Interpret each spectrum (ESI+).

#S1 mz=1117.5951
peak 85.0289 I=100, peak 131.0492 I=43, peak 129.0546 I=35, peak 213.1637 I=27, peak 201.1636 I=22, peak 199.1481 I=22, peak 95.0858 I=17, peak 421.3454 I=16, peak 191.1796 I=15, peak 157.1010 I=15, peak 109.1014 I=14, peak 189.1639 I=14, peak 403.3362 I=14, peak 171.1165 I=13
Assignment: Fragments with one fitting formula: 171.1165 C13H15+, 157.1010 C12H13+, 129.0546 C6H9O3+, 109.1014 C8H13+, 95.0858 C7H11+, 85.0289 C4H5O2+. Retention 324 s.

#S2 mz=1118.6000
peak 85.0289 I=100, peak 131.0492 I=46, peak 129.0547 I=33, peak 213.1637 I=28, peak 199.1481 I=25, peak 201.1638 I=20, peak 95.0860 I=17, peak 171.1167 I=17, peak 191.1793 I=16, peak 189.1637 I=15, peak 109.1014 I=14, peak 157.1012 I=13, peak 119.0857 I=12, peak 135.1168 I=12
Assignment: Fragments with one fitting formula: 171.1167 C13H15+, 157.1012 C12H13+, 129.0547 C6H9O3+, 119.0857 C9H11+, 109.1014 C8H13+, 95.0860 C7H11+, 85.0289 C4H5O2+. Retention 321 s.

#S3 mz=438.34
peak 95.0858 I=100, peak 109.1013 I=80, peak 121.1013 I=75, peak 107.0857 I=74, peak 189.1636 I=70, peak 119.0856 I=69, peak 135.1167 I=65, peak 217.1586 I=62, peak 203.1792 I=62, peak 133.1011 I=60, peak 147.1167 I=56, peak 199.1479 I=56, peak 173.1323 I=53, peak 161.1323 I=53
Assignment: Fragments with one fitting formula: 173.1323 C13H17+, 161.1323 C12H17+, 119.0856 C9H11+, 109.1013 C8H13+, 107.0857 C8H11+, 95.0858 C7H11+. Retention 317 s.

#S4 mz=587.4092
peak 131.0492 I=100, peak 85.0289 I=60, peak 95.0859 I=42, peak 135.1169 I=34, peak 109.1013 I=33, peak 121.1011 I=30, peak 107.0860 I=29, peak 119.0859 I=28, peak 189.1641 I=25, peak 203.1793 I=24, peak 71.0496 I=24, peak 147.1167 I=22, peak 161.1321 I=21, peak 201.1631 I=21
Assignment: Fragments with one fitting formula: 161.1321 C12H17+, 119.0859 C9H11+, 109.1013 C8H13+, 107.0860 C8H11+, 95.0859 C7H11+, 85.0289 C4H5O2+, 71.0496 C4H7O+. Retention 320 s.

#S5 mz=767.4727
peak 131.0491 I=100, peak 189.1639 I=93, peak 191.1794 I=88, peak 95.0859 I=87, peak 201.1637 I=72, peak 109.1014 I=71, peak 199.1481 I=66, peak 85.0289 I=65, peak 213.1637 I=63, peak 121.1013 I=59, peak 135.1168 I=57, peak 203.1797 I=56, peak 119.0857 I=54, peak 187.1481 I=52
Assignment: Fragments with one fitting formula: 119.0857 C9H11+, 109.1014 C8H13+, 95.0859 C7H11+, 85.0289 C4H5O2+. Retention 307 s.

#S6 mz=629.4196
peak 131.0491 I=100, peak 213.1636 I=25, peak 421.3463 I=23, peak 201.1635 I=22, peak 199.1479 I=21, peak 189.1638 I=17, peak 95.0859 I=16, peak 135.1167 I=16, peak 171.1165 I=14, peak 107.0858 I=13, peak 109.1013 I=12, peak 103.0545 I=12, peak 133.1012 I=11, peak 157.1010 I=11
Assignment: Fragments with one fitting formula: 171.1165 C13H15+, 157.1010 C12H13+, 109.1013 C8H13+, 107.0858 C8H11+, 103.0545 C8H7+, 95.0859 C7H11+. Retention 326 s.

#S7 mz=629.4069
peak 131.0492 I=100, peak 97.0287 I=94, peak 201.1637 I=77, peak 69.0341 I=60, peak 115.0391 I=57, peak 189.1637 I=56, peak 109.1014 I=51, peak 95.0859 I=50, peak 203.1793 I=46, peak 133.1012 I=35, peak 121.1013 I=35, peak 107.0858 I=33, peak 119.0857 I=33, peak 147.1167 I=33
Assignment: Fragments with one fitting formula: 119.0857 C9H11+, 115.0391 C5H7O3+, 109.1014 C8H13+, 107.0858 C8H11+, 97.0287 C5H5O2+, 95.0859 C7H11+, 69.0341 C4H5O+. Retention 324 s.

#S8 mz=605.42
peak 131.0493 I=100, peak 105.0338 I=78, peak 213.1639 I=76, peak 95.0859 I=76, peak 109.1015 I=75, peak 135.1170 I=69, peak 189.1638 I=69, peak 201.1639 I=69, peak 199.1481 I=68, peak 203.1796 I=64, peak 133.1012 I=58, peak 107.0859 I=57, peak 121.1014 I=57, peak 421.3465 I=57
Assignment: Fragments with one fitting formula: 109.1015 C8H13+, 107.0859 C8H11+, 95.0859 C7H11+. Retention 307 s.

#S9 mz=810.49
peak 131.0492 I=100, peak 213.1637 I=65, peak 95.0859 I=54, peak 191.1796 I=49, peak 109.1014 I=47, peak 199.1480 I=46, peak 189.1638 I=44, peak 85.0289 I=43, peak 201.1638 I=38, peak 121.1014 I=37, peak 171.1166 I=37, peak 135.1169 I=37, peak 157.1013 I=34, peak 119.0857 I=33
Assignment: Best ion formula, uncertain: C47H69O11+. The selected precursor is its M+1 isotope peak. (p = 0.86). Retention 320 s.

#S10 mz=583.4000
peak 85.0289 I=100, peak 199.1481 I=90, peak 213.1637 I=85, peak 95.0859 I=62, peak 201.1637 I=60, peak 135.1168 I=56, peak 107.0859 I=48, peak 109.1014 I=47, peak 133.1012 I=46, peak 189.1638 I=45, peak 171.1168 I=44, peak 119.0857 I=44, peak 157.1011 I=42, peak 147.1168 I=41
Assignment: Fragments with one fitting formula: 171.1168 C13H15+, 157.1011 C12H13+, 119.0857 C9H11+, 109.1014 C8H13+, 107.0859 C8H11+, 95.0859 C7H11+, 85.0289 C4H5O2+. Retention 322 s.

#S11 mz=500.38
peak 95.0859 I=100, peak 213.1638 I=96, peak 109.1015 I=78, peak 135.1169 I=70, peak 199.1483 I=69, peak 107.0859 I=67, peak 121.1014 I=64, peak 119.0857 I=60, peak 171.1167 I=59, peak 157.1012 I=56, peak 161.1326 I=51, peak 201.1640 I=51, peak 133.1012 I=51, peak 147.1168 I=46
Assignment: Best ion formula, uncertain: C32H51O4+. The selected precursor is its M+1 isotope peak. (p = 0.69). Retention 322 s.

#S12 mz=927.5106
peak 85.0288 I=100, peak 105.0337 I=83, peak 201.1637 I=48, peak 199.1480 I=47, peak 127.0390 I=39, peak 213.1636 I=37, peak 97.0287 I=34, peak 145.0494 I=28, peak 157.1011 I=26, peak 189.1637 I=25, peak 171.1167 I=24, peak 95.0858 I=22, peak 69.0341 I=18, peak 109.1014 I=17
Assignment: Fragments with one fitting formula: 171.1167 C13H15+, 157.1011 C12H13+, 127.0390 C6H7O3+, 109.1014 C8H13+, 97.0287 C5H5O2+, 95.0858 C7H11+, 85.0288 C4H5O2+, 69.0341 C4H5O+. Retention 311 s.

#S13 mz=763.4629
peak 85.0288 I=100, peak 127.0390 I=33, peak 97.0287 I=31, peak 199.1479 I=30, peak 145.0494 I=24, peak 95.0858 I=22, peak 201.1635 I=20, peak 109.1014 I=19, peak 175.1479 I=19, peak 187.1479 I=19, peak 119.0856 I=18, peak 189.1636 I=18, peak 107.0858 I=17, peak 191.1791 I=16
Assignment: Fragments with one fitting formula: 127.0390 C6H7O3+, 119.0856 C9H11+, 109.1014 C8H13+, 107.0858 C8H11+, 97.0287 C5H5O2+, 95.0858 C7H11+, 85.0288 C4H5O2+. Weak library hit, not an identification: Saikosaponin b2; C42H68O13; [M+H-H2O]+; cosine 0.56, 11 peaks. Retention 319 s.

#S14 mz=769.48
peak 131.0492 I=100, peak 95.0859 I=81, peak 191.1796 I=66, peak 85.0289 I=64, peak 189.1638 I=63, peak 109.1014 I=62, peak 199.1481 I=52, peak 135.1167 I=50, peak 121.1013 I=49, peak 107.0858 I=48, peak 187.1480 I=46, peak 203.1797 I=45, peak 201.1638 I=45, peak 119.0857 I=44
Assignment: Best ion formula, uncertain: C45H67O10+. The selected precursor is its M+2 isotope peak. (p = 0.70). Retention 308 s.

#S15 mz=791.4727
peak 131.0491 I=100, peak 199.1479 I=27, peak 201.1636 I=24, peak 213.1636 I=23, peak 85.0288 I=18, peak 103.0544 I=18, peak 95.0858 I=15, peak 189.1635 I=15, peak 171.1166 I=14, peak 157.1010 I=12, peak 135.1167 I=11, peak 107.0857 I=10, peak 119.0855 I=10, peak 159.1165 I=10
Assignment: Fragments with one fitting formula: 171.1166 C13H15+, 159.1165 C12H15+, 157.1010 C12H13+, 119.0855 C9H11+, 107.0857 C8H11+, 103.0544 C8H7+, 95.0858 C7H11+, 85.0288 C4H5O2+. Retention 321 s.

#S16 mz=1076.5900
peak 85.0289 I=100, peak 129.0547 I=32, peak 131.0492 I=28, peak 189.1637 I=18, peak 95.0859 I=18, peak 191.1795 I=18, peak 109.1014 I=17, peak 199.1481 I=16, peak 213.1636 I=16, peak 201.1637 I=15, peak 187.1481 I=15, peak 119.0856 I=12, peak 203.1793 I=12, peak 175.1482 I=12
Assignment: Fragments with one fitting formula: 129.0547 C6H9O3+, 119.0856 C9H11+, 109.1014 C8H13+, 95.0859 C7H11+, 85.0289 C4H5O2+. Retention 313 s.

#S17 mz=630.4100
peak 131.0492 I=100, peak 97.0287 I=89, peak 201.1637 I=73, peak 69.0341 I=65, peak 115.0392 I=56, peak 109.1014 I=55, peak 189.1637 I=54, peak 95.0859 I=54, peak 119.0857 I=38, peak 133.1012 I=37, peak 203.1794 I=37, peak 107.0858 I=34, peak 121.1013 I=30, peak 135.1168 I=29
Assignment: Fragments with one fitting formula: 119.0857 C9H11+, 115.0392 C5H7O3+, 109.1014 C8H13+, 107.0858 C8H11+, 97.0287 C5H5O2+, 95.0859 C7H11+, 69.0341 C4H5O+. Retention 324 s.

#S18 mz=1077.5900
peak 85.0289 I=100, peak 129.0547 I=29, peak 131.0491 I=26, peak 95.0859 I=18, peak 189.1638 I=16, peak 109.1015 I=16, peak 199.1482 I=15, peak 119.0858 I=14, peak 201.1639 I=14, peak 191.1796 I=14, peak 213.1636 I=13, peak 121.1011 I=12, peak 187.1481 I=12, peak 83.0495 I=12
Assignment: Fragments with one fitting formula: 129.0547 C6H9O3+, 119.0858 C9H11+, 109.1015 C8H13+, 95.0859 C7H11+, 85.0289 C4H5O2+, 83.0495 C5H7O+. Retention 310 s.

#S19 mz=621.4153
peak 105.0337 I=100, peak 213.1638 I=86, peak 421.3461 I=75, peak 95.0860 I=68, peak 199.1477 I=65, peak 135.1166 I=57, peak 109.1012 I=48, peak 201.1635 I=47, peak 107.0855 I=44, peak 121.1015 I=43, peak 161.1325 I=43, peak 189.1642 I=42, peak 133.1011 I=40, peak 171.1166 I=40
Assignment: Fragments with one fitting formula: 171.1166 C13H15+, 161.1325 C12H17+, 109.1012 C8H13+, 107.0855 C8H11+, 95.0860 C7H11+. Retention 312 s.

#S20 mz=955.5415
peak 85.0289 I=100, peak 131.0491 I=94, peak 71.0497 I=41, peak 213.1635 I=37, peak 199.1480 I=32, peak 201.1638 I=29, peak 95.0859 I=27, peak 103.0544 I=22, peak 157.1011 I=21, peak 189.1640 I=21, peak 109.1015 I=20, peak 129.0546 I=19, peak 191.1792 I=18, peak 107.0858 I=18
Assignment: Fragments with one fitting formula: 157.1011 C12H13+, 129.0546 C6H9O3+, 109.1015 C8H13+, 107.0858 C8H11+, 103.0544 C8H7+, 95.0859 C7H11+, 85.0289 C4H5O2+, 71.0497 C4H7O+. Retention 322 s.

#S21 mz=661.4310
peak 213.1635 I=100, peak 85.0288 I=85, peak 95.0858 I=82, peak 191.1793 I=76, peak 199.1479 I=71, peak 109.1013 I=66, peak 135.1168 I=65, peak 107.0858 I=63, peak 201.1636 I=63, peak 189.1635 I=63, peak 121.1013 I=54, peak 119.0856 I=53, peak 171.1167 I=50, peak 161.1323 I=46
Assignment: Fragments with one fitting formula: 171.1167 C13H15+, 161.1323 C12H17+, 119.0856 C9H11+, 109.1013 C8H13+, 107.0858 C8H11+, 95.0858 C7H11+, 85.0288 C4H5O2+. Retention 321 s.

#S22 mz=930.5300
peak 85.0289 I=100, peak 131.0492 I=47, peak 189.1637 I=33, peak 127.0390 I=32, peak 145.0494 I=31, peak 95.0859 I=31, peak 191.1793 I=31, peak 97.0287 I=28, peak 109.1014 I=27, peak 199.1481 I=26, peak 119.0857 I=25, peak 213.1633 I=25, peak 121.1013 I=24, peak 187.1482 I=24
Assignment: Fragments with one fitting formula: 127.0390 C6H7O3+, 119.0857 C9H11+, 109.1014 C8H13+, 97.0287 C5H5O2+, 95.0859 C7H11+, 85.0289 C4H5O2+. Retention 314 s.

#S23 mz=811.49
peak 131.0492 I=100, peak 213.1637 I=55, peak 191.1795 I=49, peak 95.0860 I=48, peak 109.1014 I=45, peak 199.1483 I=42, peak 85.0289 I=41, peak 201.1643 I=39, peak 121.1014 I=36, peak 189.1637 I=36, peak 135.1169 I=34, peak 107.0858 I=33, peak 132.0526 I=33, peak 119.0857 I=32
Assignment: Best ion formula, uncertain: C47H69O11+. The selected precursor is its M+2 isotope peak. (p = 0.76). Retention 322 s.

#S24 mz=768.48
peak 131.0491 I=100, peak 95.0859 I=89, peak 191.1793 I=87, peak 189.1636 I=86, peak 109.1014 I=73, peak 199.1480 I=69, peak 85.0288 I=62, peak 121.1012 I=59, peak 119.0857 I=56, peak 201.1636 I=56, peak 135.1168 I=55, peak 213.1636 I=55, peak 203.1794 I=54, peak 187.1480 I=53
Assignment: Fragments with one fitting formula: 119.0857 C9H11+, 109.1014 C8H13+, 95.0859 C7H11+, 85.0288 C4H5O2+. Retention 312 s.

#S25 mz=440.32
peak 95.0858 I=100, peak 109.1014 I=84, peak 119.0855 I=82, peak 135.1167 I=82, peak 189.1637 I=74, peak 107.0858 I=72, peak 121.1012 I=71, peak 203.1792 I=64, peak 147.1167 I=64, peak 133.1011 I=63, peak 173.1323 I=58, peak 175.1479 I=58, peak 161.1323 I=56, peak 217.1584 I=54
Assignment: Fragments with one fitting formula: 173.1323 C13H17+, 161.1323 C12H17+, 119.0855 C9H11+, 109.1014 C8H13+, 107.0858 C8H11+, 95.0858 C7H11+. Retention 315 s.

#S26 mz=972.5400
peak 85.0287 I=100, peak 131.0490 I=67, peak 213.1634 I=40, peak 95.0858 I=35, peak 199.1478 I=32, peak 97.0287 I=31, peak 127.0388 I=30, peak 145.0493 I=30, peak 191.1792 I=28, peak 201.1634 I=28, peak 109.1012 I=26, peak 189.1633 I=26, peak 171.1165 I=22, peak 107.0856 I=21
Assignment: Fragments with one fitting formula: 171.1165 C13H15+, 127.0388 C6H7O3+, 109.1012 C8H13+, 107.0856 C8H11+, 97.0287 C5H5O2+, 95.0858 C7H11+, 85.0287 C4H5O2+. Retention 327 s.

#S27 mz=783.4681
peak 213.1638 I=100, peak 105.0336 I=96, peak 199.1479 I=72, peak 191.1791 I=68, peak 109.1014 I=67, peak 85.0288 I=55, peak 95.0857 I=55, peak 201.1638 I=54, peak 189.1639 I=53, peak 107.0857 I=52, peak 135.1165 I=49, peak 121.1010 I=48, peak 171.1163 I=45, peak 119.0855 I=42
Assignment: Fragments with one fitting formula: 119.0855 C9H11+, 109.1014 C8H13+, 107.0857 C8H11+, 95.0857 C7H11+, 85.0288 C4H5O2+. Retention 312 s.

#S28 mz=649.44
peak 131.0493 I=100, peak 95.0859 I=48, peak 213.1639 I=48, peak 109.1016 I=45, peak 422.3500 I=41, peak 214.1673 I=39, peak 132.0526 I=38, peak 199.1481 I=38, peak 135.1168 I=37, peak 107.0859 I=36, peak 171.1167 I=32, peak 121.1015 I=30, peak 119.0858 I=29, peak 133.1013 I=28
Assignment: Fragments with one fitting formula: 171.1167 C13H15+, 119.0858 C9H11+, 109.1016 C8H13+, 107.0859 C8H11+, 95.0859 C7H11+. Retention 322 s.

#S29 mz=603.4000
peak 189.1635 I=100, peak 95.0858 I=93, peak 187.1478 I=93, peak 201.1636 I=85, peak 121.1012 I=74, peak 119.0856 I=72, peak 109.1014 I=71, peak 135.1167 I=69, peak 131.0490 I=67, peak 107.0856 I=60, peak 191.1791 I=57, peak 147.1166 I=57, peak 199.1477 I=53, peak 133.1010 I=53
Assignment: Fragments with one fitting formula: 119.0856 C9H11+, 109.1014 C8H13+, 107.0856 C8H11+, 95.0858 C7H11+. Retention 315 s.

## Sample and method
Organism: Euphorbiaceae
Acquired on: Q-Exactive Plus
Preparation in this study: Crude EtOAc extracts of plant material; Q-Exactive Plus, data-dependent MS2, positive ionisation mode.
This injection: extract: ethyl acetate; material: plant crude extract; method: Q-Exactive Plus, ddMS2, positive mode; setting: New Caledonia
Study: New Caledonian Euphorbiaceae part1
Keywords: euphorbiaceae, new-caledonia
Repository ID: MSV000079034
